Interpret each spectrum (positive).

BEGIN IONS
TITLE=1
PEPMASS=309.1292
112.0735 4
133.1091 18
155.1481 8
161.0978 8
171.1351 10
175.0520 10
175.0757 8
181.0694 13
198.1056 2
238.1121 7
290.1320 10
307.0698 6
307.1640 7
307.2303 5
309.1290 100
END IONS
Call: The ion is C14H22NaO6+. Another ion of the same compound would help confirm this. tR 1.0 min.

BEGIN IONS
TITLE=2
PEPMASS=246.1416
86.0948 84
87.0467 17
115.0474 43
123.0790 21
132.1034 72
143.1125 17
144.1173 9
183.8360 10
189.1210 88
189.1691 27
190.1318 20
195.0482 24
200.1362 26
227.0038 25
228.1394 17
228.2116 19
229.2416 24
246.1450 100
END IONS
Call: Ion formula probably C10H20N3O4+. This scan alone may not settle the call. tR 0.9 min.

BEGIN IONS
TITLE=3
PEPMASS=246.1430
86.0964 30 C5H12N+
87.0584 18
89.0592 28 C4H9O2+
113.0496 19
115.0514 79 C4H7N2O2+
116.0501 21 C8H6N+
132.1015 100 C6H14NO2+
132.1298 16
146.0578 18
155.1134 24
167.0255 22
183.0996 29
189.1201 65
190.1372 19
200.1302 22
201.1209 19
228.1292 33
246.1438 86 C10H20N3O4+ precursor
END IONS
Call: Ion C10H20N3O4+, likely [M+H]+ of C10H19N3O4; structure open. This scan alone may not settle the call. tR 1.0 min.
Chance of each structure for C10H19N3O4 [M+H]+: Gly-Gly-Leu, CC(C)CC(NC(=O)CNC(=O)CN)C(=O)O (0.07); Gly-Gly-Ile, CCC(C)C(NC(=O)CNC(=O)CN)C(=O)O (0.04); other (0.89)

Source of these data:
Source: Homo sapiens
Acquired on: maXis
Preparation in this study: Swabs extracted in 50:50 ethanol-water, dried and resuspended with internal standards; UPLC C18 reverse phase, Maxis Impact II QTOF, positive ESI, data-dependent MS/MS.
This injection: material: skin swab, upper back; method: reverse phase C18, positive ESI, Maxis Impact II; time: Week 3; clinical group: healthy
Study: Lululemon clothes study
MassIVE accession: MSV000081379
